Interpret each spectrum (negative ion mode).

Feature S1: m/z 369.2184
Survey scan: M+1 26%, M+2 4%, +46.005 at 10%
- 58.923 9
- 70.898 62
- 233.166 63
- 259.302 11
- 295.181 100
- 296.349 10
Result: Tentative composition C22H29N2O3-. This scan alone may not settle the call. RT 19.6 min. Energy setting: 21.5.
Assigned peaks: m/z 233.166 C14H21N2O- | m/z 295.181 C19H23N2O- loss of C3H6O2

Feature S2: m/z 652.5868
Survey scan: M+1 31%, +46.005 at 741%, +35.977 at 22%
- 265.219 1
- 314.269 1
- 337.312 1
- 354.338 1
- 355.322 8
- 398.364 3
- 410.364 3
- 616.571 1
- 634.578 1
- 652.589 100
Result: Tentatively the lipid Cer 40:1;O4 (C40H79NO5, [M-H]-). RT 19.6 min. Energy setting: 21.5.
Assigned peaks: m/z 354.338 C22H44NO2- | m/z 355.322 C22H43O3- | m/z 398.364 C24H48NO3- | m/z 410.364 C25H48NO3- | m/z 634.578 C40H76NO4- loss of H2O | m/z 652.589 C40H78NO5- precursor

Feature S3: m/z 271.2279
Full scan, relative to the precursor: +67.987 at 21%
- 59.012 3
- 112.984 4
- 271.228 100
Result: Tentative composition C16H31O3-. This scan alone may not settle the call. RT 19.6 min. Energy setting: 21.5.

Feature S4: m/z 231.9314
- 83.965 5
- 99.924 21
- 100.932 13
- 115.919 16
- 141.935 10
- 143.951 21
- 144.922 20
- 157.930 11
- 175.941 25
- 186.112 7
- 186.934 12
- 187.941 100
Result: Likely inorganic or metal-containing ion. RT 19.6 min. Energy setting: 21.5.

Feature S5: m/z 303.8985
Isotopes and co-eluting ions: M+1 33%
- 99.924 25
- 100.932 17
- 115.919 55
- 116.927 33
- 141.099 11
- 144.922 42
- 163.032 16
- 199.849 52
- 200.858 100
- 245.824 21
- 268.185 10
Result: Likely inorganic or metal-containing ion. RT 19.7 min. Energy setting: 21.5.

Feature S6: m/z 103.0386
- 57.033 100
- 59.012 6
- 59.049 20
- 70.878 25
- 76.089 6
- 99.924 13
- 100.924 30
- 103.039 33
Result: Precursor loses CH2O2 to 57.033. No confident formula. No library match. The spectrum may be mixed. RT 19.7 min. Energy setting: 21.5.

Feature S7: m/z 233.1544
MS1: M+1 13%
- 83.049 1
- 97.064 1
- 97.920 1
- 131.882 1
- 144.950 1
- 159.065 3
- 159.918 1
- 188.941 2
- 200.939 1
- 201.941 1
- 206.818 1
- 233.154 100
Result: Likely inorganic or metal-containing ion. This scan alone may not settle the call. RT 19.6 min. Energy setting: 21.5.

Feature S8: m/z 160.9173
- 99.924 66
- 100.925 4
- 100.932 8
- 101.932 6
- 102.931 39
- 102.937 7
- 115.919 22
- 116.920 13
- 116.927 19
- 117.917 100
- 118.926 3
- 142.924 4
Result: Likely inorganic or metal-containing ion. The spectrum may be mixed. RT 19.7 min. Energy setting: 21.5.

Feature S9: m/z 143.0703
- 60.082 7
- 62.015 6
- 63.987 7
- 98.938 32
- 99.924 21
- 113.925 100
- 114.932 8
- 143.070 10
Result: Likely inorganic or metal-containing ion. The spectrum may be mixed. RT 19.6 min. Energy setting: 21.5.

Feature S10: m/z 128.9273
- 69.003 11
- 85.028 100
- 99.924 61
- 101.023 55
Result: Likely inorganic or metal-containing ion. This scan alone may not settle the call. The spectrum may be mixed. RT 19.6 min. Energy setting: 21.5.

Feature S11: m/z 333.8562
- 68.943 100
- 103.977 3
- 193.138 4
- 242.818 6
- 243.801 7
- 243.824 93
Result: Likely inorganic or metal-containing ion. This scan alone may not settle the call. RT 19.6 min. Energy setting: 21.5.

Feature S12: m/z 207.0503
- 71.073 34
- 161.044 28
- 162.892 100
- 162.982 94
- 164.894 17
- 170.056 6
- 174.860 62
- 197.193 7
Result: Likely inorganic or metal-containing ion. The spectrum may be mixed. RT 19.6 min. Energy setting: 21.5.

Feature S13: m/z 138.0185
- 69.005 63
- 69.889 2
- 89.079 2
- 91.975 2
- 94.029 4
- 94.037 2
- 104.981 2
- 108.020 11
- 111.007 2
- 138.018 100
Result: Likely inorganic or metal-containing ion. This scan alone may not settle the call. RT 19.6 min. Energy setting: 21.5.

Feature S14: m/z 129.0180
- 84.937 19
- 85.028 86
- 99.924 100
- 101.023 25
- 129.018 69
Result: Likely inorganic or metal-containing ion. The spectrum may be mixed. RT 19.7 min. Energy setting: 21.5.

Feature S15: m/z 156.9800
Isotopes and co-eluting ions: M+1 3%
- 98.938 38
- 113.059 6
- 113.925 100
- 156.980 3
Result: Likely inorganic or metal-containing ion. RT 19.7 min. Energy setting: 21.5.

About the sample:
Species: Solanum lycopersicum
Instrument: Thermo Q Exactive Plus Orbitrap
Sample metadata: treatment: control (no waterlogging); strain: Moneymaker; material: roots; method: C30 reversed phase, negative mode; extract: isopropanol/chloroform/methanol lipid extraction; chromatography: Reversed phase; Thermo Accucore C30 (150 x 2.1mm,2.6um)
Project: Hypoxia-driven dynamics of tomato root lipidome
